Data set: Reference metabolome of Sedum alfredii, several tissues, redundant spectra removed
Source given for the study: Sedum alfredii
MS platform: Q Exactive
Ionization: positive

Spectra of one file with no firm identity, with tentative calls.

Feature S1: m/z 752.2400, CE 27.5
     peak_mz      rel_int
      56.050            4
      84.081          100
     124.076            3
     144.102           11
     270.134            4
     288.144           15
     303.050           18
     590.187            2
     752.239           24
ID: Formula candidates: C34H42NO18+ (92% of fragment height). Under C34H42NO18+: fragments: 303.050 C15H11O7+, 288.144 C13H22NO6+.

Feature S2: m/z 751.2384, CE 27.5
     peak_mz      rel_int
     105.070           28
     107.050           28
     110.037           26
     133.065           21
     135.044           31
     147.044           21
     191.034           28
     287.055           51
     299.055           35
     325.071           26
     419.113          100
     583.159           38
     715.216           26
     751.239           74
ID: Low-mass fragments fit 107.050 C7H7O+, 105.070 C8H9+.

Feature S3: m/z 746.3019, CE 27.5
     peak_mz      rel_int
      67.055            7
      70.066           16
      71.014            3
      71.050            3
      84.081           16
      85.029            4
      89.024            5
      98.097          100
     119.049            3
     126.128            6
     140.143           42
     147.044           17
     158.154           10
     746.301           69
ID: Low-mass fragments fit 158.154 C9H20NO+, 140.143 C9H18N+, 126.128 C8H16N+, 98.097 C6H12N+, 84.081 C5H10N+. Possible markers: 84.081 (lysine or pipecolate immonium). Formula candidates: C37H48NO15+ (80% of fragment height).

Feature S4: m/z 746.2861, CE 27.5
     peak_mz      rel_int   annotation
      93.070           11      C7H9+
     107.086           14     C8H11+
     109.029            9    C6H5O2+
     119.049           14     C8H7O+
     121.101           13     C9H13+
     127.039           10    C6H7O3+
     145.101           12    C11H13+
     147.044          100    C9H7O2+
     163.112           28   C11H15O+
     191.107           18  C12H15O2+
     209.117           17  C12H17O3+
     227.128           32  C12H19O4+
     353.159           19
     371.170           10
ID: C33H48NO18+; most likely C33H44O18 as [M+NH4]+. No structure assigned. (p = 0.82)

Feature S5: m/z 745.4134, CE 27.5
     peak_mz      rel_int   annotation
      61.029            4    C2H5O2+
      67.055            6      C5H7+
      73.029            4    C3H5O2+
      79.055            5      C6H7+
      81.071            5      C6H9+
      85.029            5    C4H5O2+
      91.040            3    C3H7O3+
      93.071            5      C7H9+
      95.086            4     C7H11+
      97.029            4    C5H5O2+
     249.110           12 C12H18NaO4+
     467.189            5 C21H32NaO10+
     519.294            8 C27H44NaO8+
     745.414          100  precursor
ID: C39H62NaO12+; most likely C39H62O12 as [M+Na]+. No structure assigned. (p = 0.78)

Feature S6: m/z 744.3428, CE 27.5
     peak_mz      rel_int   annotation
      71.050           10     C4H7O+
      83.050            4
      84.081           21    C5H10N+
      85.029           18    C4H5O2+
      91.055           11      C7H7+
     119.049           25     C8H7O+
     126.128           15    C8H16N+
     129.055            4    C6H9O3+
     144.138           28   C8H18NO+
     147.044          100    C9H7O2+
     275.091            4
     290.174            4
     436.233            5 C23H34NO7+
     744.344           52  precursor
ID: C35H54NO16+; most likely C35H53NO16 as [M+H]+. No structure assigned. (p = 0.78)

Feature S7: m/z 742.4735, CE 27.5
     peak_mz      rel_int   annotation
      67.055           56      C5H7+
      79.055           40      C6H7+
      81.034           61     C5H5O+
      81.071           60      C6H9+
      91.055           32      C7H7+
      93.070           47      C7H9+
      95.086           40     C7H11+
     182.154           32  C11H20NO+
     210.149           68 C12H20NO2+
     267.159          100  C15H23O4+
     335.258           99  C21H35O3+
     527.373           41
     562.411           76 C33H56NO6+
     724.463           47
ID: Ion formula probably C39H68NO12+. (p = 0.76)

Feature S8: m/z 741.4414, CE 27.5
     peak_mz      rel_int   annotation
      67.055          100      C5H7+
      79.055           65      C6H7+
      81.071           85      C6H9+
      91.055           46      C7H7+
      93.070           73      C7H9+
      95.086           50     C7H11+
     107.086           40     C8H11+
     121.101           43     C9H13+
     163.112           39   C11H15O+
     265.144           42  C15H21O4+
     283.154           72
     301.165           79  C15H25O6+
     335.258           52  C21H35O3+
     561.379           43  C33H53O7+
ID: C39H65O13+; most likely C39H64O13 as [M+H]+. No structure assigned. (p = 0.84)
